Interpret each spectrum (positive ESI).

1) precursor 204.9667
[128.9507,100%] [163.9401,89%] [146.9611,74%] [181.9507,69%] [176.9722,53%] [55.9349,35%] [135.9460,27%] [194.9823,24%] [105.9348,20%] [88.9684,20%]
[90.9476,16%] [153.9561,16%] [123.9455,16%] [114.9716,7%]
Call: Reads as inorganic or metal-containing ion. RT 9 s.

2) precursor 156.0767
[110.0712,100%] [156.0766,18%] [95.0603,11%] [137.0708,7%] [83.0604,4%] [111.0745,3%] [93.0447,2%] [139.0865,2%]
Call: [M+H]+ of C6H9N3O2, probably histidine, NC(Cc1c[nH]cn1)C(=O)O. Class: Carboxylic acids and derivatives. RT 19 s.
Fragment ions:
  m/z 156.0766 C6H10N3O2+ (precursor)
  m/z 110.0712 C5H8N3+ histidine immonium
  m/z 95.0603 C5H7N2+ (loss of CH3NO2)
  m/z 83.0604 C4H7N2+ (loss of C2H3NO2)
Candidates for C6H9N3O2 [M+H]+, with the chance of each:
  histidine, NC(Cc1c[nH]cn1)C(=O)O, p=0.83
  something else, p=0.17

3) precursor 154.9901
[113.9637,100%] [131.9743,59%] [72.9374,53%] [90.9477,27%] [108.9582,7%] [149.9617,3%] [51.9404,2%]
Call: Reads as inorganic or metal-containing ion. RT 9 s.

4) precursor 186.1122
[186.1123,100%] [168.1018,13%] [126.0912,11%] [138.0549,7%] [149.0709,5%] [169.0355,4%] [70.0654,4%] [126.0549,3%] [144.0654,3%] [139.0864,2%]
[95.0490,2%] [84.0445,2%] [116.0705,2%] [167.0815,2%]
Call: Likely formula C9H15NO3 ([M+H]+, ion C9H16NO3+). RT 19 s.
Fragment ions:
  m/z 186.1123 C9H16NO3+ (precursor)
  m/z 168.1018 C9H14NO2+ (loss of H2O)
  m/z 144.0654 C6H10NO3+ (loss of C3H6)
  m/z 138.0549 C7H8NO2+ (loss of C2H8O)
  m/z 126.0912 C7H12NO+ (loss of C2H4O2)
  m/z 126.0549 C6H8NO2+ (loss of C3H8O)
  m/z 116.0705 C5H10NO2+ (loss of C4H6O)
  m/z 95.0490 C6H7O+ (loss of C3H9NO2)
  m/z 84.0445 C4H6NO+ (loss of C5H10O2)
  m/z 70.0654 C4H8N+ (loss of C5H8O3)
Candidates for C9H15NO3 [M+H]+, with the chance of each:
  Ecgonine, CN1C2CCC1C(C(=O)O)C(O)C2, p=0.07
  CCCNC1=C(O)C(=O)CC1CO, p=0.05
  Otonecine, CN1CC=C(CO)C(=O)C(O)CC1, p=0.03
  something else, p=0.85

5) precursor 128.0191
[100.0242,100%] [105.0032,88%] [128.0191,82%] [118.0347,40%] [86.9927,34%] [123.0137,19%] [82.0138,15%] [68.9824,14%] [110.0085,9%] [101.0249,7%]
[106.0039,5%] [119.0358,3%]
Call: Likely magnesium adduct ion: MgC3H6NO3+. RT 13 s.

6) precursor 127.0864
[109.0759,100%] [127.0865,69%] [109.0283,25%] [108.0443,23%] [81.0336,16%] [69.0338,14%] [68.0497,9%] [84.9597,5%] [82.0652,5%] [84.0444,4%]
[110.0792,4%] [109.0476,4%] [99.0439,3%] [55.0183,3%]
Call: Likely formula C6H10N2O ([M+H]+, ion C6H11N2O+). RT 20 s.
Fragment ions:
  m/z 127.0865 C6H11N2O+ (precursor)
  m/z 109.0759 C6H9N2+ (loss of H2O)
  m/z 84.0444 C4H6NO+ (loss of C2H5N)
  m/z 82.0652 C5H8N+ (loss of CH3NO)
  m/z 81.0336 C5H5O+ (loss of CH6N2)
  m/z 69.0338 C4H5O+ (loss of C2H6N2)
  m/z 68.0497 C4H6N+ (loss of C2H5NO)

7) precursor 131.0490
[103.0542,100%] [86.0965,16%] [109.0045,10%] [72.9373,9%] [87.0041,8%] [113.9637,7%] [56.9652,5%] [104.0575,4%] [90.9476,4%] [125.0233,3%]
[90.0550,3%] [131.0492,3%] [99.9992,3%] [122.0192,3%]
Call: Precursor loses CO to 103.0542. Fragments with one fitting formula: 103.0542 C8H7+. RT 29 s.

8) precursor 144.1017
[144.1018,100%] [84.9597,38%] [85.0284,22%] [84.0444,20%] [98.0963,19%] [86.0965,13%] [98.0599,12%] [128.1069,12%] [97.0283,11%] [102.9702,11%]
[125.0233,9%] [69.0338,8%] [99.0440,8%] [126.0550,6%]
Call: Ion formula C7H14NO2+; adduct and structure open. RT 20 s.
Fragment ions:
  m/z 144.1018 C7H14NO2+ (precursor)
  m/z 99.0440 C5H7O2+ (loss of C2H7N)
  m/z 98.0963 C6H12N+ (loss of CH2O2)
  m/z 98.0599 C5H8NO+ (loss of C2H6O)
  m/z 86.0965 C5H12N+ (loss of C2H2O2)
  m/z 85.0284 C4H5O2+ (loss of C3H9N)
  m/z 84.0444 C4H6NO+ (loss of C3H8O)
  m/z 69.0338 C4H5O+ (loss of C3H9NO)

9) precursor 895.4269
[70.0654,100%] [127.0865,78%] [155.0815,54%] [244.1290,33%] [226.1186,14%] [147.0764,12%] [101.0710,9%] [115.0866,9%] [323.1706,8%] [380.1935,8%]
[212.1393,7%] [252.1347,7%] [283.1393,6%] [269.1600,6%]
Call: Tentative composition C37H59N12O14+. RT 25 s.
Fragment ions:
  m/z 252.1347 C12H18N3O3+
  m/z 244.1290 C10H18N3O4+
  m/z 226.1186 C10H16N3O3+
  m/z 212.1393 C10H18N3O2+
  m/z 155.0815 C7H11N2O2+
  m/z 147.0764 C5H11N2O3+
  m/z 127.0865 C6H11N2O+
  m/z 115.0866 C5H11N2O+
  m/z 101.0710 C4H9N2O+
  m/z 70.0654 C4H8N+

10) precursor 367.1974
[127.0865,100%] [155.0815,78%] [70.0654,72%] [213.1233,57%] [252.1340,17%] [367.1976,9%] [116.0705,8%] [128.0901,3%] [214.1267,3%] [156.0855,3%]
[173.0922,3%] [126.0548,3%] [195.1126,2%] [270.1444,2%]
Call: Tentatively NCC(=O)N1CCCC1C(=O)N1CCCC1C(=O)N1CCCC1C(=O)O or a related isomer (C17H26N4O5, [M+H]+). Class: Polypeptides. RT 23 s.
Fragment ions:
  m/z 367.1976 C17H27N4O5+ (precursor)
  m/z 252.1340 C12H18N3O3+ (loss of C5H9NO2)
  m/z 213.1233 C10H17N2O3+ (loss of C7H10N2O2)
  m/z 155.0815 C7H11N2O2+
  m/z 127.0865 C6H11N2O+
  m/z 116.0705 C5H10NO2+
  m/z 70.0654 C4H8N+
Candidates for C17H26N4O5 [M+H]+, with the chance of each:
  NCC(=O)N1CCCC1C(=O)N1CCCC1C(=O)N1CCCC1C(=O)O, p=0.65
  something else, p=0.35

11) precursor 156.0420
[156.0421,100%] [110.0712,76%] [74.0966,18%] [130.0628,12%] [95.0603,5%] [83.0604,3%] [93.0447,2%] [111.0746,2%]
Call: Unknown. RT 15 s.

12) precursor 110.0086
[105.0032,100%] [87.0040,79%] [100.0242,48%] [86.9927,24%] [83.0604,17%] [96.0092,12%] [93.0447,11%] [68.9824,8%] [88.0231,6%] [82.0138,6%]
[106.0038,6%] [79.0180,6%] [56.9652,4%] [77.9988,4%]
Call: Likely magnesium adduct ion: MgC3H4NO2+. RT 14 s.

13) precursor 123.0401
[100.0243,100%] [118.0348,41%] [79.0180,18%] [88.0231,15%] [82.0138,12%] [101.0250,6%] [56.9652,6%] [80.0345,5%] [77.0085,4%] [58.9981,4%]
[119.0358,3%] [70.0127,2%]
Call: Likely magnesium adduct ion: MgC4H7N2O+. RT 13 s.

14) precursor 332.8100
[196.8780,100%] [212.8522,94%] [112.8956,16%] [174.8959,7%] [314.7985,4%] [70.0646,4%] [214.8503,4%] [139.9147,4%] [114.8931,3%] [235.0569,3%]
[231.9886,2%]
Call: Reads as inorganic or metal-containing ion. RT 17 s.

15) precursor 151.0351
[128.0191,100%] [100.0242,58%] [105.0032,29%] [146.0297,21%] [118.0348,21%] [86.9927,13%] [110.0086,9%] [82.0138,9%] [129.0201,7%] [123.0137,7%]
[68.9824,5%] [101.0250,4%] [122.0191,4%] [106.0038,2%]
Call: Likely magnesium adduct ion: MgC5H7N2O2+. RT 13 s.

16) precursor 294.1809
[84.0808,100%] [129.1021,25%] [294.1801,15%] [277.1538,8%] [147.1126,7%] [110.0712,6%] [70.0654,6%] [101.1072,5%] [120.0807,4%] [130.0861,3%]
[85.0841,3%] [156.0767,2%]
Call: Tentatively Lysylphenylalanine, NCCCCC(N)C(=O)NC(Cc1ccccc1)C(=O)O or a related isomer (C15H23N3O3, [M+H]+). Class: Carboxylic acids and derivatives. RT 27 s.
Fragment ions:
  m/z 294.1801 C15H24N3O3+ (precursor)
  m/z 277.1538 C15H21N2O3+ (loss of NH3)
  m/z 147.1126 C6H15N2O2+ (loss of C9H9NO)
  m/z 129.1021 C6H13N2O+ (loss of C9H11NO2)
  m/z 110.0712 C5H8N3+ (loss of C10H16O3)
  m/z 101.1072 C5H13N2+ (loss of C10H11NO3)
  m/z 84.0808 C5H10N+
  m/z 70.0654 C4H8N+
Candidates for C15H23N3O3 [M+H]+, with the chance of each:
  Lysylphenylalanine, NCCCCC(N)C(=O)NC(Cc1ccccc1)C(=O)O, p=0.58
  phenylalanyllysine, NCCCCC(NC(=O)C(N)Cc1ccccc1)C(=O)O, p=0.06
  something else, p=0.36

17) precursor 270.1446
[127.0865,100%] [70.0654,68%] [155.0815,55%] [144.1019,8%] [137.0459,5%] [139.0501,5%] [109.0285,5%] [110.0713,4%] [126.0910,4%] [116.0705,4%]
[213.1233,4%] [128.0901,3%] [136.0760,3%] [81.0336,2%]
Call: Likely Gly-Pro-Pro, NCC(=O)N1CCCC1C(=O)N1CCCC1C(=O)O or a close isomer (C12H19N3O4, [M+H]+). Class: Polypeptides. RT 25 s.
Fragment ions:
  m/z 155.0815 C7H11N2O2+ (loss of C5H9NO2)
  m/z 144.1019 C7H14NO2+ (loss of C5H6N2O2)
  m/z 139.0501 C6H7N2O2+ (loss of C6H13NO2)
  m/z 127.0865 C6H11N2O+ (loss of C6H9NO3)
  m/z 126.0910 C7H12NO+ (loss of C5H8N2O3)
  m/z 110.0713 C5H8N3+ (loss of C7H12O4)
  m/z 109.0285 C6H5O2+ (loss of C6H15N3O2)
  m/z 70.0654 C4H8N+
Candidates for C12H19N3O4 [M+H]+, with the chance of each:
  Gly-Pro-Pro, NCC(=O)N1CCCC1C(=O)N1CCCC1C(=O)O, p=0.80
  something else, p=0.20

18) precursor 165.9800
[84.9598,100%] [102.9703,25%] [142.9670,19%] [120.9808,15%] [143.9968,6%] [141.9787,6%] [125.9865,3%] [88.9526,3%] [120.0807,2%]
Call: Reads as inorganic or metal-containing ion. RT 10 s.

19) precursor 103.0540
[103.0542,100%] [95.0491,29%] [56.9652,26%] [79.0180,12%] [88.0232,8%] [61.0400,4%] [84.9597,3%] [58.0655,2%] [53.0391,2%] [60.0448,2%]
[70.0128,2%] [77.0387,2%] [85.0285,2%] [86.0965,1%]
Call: Tentative composition C8H7+. Another ion of the same compound would help confirm this. RT 30 s.

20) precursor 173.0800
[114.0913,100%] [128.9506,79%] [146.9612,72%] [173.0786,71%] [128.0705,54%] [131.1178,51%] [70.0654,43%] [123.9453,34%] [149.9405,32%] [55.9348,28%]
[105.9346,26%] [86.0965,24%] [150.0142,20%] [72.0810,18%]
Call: Fragments with one fitting formula: 70.0654 C4H8N+. Possible markers: 70.0654 (proline immonium). RT 26 s.

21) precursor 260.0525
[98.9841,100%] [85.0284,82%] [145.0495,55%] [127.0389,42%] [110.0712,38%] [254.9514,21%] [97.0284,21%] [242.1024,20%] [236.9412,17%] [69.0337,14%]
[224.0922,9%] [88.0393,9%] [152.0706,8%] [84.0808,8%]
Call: Tentative composition C6H15NO8P+. RT 19 s.
Fragment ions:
  m/z 127.0389 C6H7O3+ (loss of H8NO5P)
  m/z 98.9841 H4O4P+ (loss of C6H11NO4)
  m/z 97.0284 C5H5O2+ (loss of CH10NO6P)
  m/z 88.0393 C3H6NO2+ (loss of C3H9O6P)
  m/z 85.0284 C4H5O2+ (loss of C2H10NO6P)
  m/z 84.0808 C5H10N+ (loss of CH5O8P)
  m/z 69.0337 C4H5O+ (loss of C2H10NO7P)

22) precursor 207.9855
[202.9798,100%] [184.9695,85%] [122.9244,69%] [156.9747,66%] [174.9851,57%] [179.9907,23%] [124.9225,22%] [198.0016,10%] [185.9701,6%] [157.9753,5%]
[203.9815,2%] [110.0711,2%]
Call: Reads as inorganic or metal-containing ion. RT 14 s.

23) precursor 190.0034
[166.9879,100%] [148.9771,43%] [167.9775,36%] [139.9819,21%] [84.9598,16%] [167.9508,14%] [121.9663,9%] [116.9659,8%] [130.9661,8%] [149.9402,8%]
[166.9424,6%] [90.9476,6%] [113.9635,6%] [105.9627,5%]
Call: Reads as inorganic or metal-containing ion. RT 7 s.

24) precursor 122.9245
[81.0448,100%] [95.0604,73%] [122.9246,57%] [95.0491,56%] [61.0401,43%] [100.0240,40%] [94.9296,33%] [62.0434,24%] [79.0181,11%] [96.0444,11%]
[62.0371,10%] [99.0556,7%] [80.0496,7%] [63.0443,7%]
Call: Precursor loses CO to 94.9296. RT 16 s.

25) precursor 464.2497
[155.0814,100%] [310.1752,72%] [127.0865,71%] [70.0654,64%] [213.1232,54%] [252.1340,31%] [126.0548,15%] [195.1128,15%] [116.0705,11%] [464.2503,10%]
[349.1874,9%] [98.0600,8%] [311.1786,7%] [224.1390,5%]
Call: Likely NCC(=O)N1CCCC1C(=O)N1CCCC1C(=O)N1CCCC1C(=O)N1CCCC1C(=O)O or a close isomer (C22H33N5O6, [M+H]+). Class: Polypeptides. RT 31 s.
Fragment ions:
  m/z 464.2503 C22H34N5O6+ (precursor)
  m/z 349.1874 C17H25N4O4+ (loss of C5H9NO2)
  m/z 310.1752 C15H24N3O4+ (loss of C7H10N2O2)
  m/z 252.1340 C12H18N3O3+
  m/z 224.1390 C11H18N3O2+
  m/z 213.1232 C10H17N2O3+
  m/z 195.1128 C10H15N2O2+
  m/z 155.0814 C7H11N2O2+
  m/z 127.0865 C6H11N2O+
  m/z 126.0548 C6H8NO2+
  m/z 116.0705 C5H10NO2+
  m/z 98.0600 C5H8NO+
  m/z 70.0654 C4H8N+
Candidates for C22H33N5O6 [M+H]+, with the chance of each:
  NCC(=O)N1CCCC1C(=O)N1CCCC1C(=O)N1CCCC1C(=O)N1CCCC1C(=O)O, p=0.75
  something else, p=0.25

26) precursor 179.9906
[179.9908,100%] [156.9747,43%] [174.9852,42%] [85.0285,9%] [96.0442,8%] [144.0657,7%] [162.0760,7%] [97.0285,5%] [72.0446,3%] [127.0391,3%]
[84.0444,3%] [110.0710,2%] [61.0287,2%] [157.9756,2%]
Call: Not annotated. RT 14 s.

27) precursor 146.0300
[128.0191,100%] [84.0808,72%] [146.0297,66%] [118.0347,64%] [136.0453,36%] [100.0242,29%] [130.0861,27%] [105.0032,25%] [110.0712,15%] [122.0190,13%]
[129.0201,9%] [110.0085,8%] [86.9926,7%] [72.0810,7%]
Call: Likely magnesium adduct ion: MgC3H8NO4+. RT 13 s.

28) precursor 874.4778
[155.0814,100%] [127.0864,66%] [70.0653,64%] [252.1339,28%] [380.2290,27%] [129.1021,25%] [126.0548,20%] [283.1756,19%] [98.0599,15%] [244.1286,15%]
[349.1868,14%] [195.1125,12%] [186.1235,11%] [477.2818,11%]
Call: Likely formula C40H63N11O11 ([M+H]+, ion C40H64N11O11+). Class: Polypeptides. RT 28 s.
Fragment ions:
  m/z 252.1339 C12H18N3O3+
  m/z 244.1286 C10H18N3O4+
  m/z 195.1125 C10H15N2O2+
  m/z 186.1235 C8H16N3O2+
  m/z 155.0814 C7H11N2O2+
  m/z 129.1021 C6H13N2O+
  m/z 127.0864 C6H11N2O+
  m/z 126.0548 C6H8NO2+
  m/z 98.0599 C5H8NO+
  m/z 70.0653 C4H8N+
Candidates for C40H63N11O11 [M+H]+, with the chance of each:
  NCCCCC(NC(=O)CNC(=O)C1CCCN1C(=O)C1CCCN1C(=O)C1CCCN1C(=O)C1CCCN1C(=O)CN)C(=O)N1CCCC1C(=O)NC(CCC(N)=O)C(=O)O (in silico), p=0.14
  something else, p=0.86

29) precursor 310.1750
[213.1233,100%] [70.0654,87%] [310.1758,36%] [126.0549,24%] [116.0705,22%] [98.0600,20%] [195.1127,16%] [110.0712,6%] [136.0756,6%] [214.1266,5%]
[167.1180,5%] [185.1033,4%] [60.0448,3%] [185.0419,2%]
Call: Likely Pro-Pro-Pro, O=C(O)C1CCCN1C(=O)C1CCCN1C(=O)C1CCCN1 or a close isomer (C15H23N3O4, [M+H]+). Class: Polypeptides. RT 30 s.
Fragment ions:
  m/z 310.1758 C15H24N3O4+ (precursor)
  m/z 213.1233 C10H17N2O3+ (loss of C5H7NO)
  m/z 195.1127 C10H15N2O2+ (loss of C5H9NO2)
  m/z 167.1180 C9H15N2O+ (loss of C6H9NO3)
  m/z 136.0756 C8H10NO+ (loss of C7H14N2O3)
  m/z 126.0549 C6H8NO2+ (loss of C9H16N2O2)
  m/z 116.0705 C5H10NO2+ (loss of C10H14N2O2)
  m/z 110.0712 C5H8N3+
  m/z 98.0600 C5H8NO+
  m/z 70.0654 C4H8N+
Candidates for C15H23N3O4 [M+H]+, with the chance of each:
  Pro-Pro-Pro, O=C(O)C1CCCN1C(=O)C1CCCN1C(=O)C1CCCN1, p=0.78
  something else, p=0.22

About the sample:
Organism: Homo sapiens
Instrument: Q Exactive
Preparation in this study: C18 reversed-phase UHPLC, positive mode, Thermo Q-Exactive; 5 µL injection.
Run details: time: 16:00; method: C18 reversed-phase, positive mode, Q Exactive
Title: SEED - - part 1 Jan 2018
